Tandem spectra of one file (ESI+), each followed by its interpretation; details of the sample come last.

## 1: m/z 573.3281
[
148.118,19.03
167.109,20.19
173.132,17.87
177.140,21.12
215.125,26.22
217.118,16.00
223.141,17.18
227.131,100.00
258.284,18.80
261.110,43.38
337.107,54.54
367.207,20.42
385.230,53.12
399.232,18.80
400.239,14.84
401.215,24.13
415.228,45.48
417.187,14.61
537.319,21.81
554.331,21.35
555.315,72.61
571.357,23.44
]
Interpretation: Mass differences fit H2O to 555.315. Small ions: 173.132 C13H17+. Eluted at 5.4 min.

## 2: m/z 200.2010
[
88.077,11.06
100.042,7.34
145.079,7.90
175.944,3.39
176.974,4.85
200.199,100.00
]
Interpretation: The ion is C12H26NO+. This scan alone may not settle the call. Eluted at 5.6 min.

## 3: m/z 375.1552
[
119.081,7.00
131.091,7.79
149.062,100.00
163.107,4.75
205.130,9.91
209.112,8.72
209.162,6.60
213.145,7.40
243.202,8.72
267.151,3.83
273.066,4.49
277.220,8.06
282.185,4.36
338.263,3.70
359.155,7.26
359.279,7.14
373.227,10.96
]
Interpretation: Ion formula probably C19H23N2O6+. This scan alone may not settle the call. Much of the strong signal is not assigned to this ion. Eluted at 5.5 min.

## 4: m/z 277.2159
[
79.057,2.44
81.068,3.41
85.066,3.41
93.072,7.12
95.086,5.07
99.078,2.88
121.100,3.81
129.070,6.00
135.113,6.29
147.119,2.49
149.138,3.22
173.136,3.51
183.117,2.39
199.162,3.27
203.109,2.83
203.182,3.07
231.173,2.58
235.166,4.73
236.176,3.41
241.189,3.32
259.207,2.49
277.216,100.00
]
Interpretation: The ion is C18H29O2+. Eluted at 5.6 min.

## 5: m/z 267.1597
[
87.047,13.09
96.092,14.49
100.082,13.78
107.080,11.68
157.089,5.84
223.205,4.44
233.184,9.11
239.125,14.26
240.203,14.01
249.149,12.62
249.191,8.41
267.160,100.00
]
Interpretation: Ion formula probably C15H23O4+. This scan alone may not settle the call. Eluted at 5.5 min.

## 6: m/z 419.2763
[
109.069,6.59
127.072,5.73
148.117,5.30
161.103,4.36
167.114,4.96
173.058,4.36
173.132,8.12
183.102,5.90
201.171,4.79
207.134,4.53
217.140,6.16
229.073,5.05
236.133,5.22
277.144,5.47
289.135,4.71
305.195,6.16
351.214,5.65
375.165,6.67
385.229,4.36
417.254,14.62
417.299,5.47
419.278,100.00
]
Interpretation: Ion formula probably C25H39O5+. This scan alone may not settle the call. Eluted at 5.5 min.

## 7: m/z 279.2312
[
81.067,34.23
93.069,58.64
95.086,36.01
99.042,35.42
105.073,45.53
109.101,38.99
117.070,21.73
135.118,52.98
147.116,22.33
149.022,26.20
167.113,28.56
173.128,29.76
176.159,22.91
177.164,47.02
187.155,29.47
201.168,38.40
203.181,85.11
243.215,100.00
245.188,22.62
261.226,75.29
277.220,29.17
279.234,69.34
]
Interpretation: Small ions: 109.101 C8H13+, 95.086 C7H11+, 93.069 C7H9+. Eluted at 5.5 min.

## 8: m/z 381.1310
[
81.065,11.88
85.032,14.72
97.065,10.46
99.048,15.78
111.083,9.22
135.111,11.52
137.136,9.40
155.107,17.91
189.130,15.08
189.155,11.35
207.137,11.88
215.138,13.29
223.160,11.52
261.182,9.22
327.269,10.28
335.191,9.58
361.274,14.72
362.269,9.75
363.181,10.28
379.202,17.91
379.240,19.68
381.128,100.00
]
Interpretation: Ion formula probably C20H22NaO6+. This scan alone may not settle the call. Much of the strong signal is not assigned to this ion. Eluted at 5.5 min.

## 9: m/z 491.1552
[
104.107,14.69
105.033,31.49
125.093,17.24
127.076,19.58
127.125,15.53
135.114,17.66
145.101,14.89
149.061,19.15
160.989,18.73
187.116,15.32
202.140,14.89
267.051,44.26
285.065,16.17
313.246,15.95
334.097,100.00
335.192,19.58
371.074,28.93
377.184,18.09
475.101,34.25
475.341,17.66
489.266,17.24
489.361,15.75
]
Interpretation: Ion formula probably C24H27O11+. This scan alone may not settle the call. Much of the strong signal is not assigned to this ion. Eluted at 5.5 min.

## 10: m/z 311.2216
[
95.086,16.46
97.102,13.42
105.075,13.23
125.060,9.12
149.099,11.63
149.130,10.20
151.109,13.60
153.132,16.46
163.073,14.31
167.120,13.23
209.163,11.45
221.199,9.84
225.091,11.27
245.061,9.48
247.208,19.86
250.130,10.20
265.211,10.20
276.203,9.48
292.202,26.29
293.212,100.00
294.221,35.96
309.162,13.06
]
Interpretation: C18H31O4+; most likely C18H30O4 as [M+H]+. No structure assigned. Confidence 0.77. Eluted at 5.5 min.
Annotated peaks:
m/z 95.086 C7H11+
m/z 97.102 C7H13+
m/z 125.060 C7H9O2+
m/z 293.212 C18H29O3+ (H2O lost)

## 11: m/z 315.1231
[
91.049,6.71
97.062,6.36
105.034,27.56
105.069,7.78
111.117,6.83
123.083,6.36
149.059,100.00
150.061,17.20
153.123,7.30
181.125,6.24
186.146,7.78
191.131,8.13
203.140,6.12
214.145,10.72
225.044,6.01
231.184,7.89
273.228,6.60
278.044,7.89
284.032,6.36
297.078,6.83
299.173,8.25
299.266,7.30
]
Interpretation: Tentatively Diethylene glycol dibenzoate, O=C(OCCOCCOC(=O)c1ccccc1)c1ccccc1 (C18H18O5, [M+H]+). Confidence 0.54. Eluted at 5.5 min.
Candidates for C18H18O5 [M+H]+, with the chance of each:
Diethylene glycol dibenzoate, O=C(OCCOCCOC(=O)c1ccccc1)c1ccccc1 0.54
none of these 0.46
Annotated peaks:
m/z 105.034 C7H5O+
m/z 105.069 C8H9+
m/z 149.059 C9H9O2+

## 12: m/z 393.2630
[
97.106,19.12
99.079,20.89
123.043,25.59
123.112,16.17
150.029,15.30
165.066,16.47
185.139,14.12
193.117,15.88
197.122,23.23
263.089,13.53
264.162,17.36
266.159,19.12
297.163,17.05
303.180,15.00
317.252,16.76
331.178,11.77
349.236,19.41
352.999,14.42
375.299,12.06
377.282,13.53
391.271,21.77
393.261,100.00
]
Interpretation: Ion formula probably C23H37O5+. Much of the strong signal is not assigned to this ion. Eluted at 5.6 min.

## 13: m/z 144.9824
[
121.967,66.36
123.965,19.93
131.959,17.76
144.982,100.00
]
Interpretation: Reads as inorganic or metal-containing ion. Confidence 0.80. Eluted at 5.5 min.

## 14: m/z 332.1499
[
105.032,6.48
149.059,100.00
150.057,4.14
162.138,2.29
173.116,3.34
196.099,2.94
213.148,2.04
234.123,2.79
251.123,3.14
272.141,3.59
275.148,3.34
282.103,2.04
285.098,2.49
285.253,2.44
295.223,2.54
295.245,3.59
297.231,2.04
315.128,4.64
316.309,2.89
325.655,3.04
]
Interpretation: Ion formula probably C18H22NO5+. This scan alone may not settle the call. Confidence 0.84. Eluted at 5.4 min.
Candidates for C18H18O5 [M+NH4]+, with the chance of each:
Diethylene glycol dibenzoate, O=C(OCCOCCOC(=O)c1ccccc1)c1ccccc1 0.29
none of these 0.71
Annotated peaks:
m/z 105.032 C7H5O+
m/z 149.059 C9H9O2+

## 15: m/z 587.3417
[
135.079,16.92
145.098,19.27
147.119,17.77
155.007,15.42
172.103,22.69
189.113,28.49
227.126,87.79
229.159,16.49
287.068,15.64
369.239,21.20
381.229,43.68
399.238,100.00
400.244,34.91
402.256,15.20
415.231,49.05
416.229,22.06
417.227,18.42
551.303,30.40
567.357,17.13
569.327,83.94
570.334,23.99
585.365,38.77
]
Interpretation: Ion formula probably C30H51O11+. Confidence 0.54. Eluted at 5.6 min.
Annotated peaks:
m/z 135.079 C9H11O+
m/z 189.113 C9H17O4+
m/z 227.126 C12H19O4+
m/z 229.159 C16H21O+
m/z 287.068 C19H11O3+
m/z 381.229 C21H33O6+
m/z 399.238 C21H35O7+
m/z 415.231 C21H35O8+
m/z 569.327 C30H49O10+ (H2O lost)

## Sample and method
Acquired on: maXis
Study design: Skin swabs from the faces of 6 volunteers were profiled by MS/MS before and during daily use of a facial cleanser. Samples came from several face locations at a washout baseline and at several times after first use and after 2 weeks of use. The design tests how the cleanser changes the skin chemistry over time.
Run details: run type: blank
Data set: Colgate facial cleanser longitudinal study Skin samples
Keywords: Facial cleanser, skin, temporal
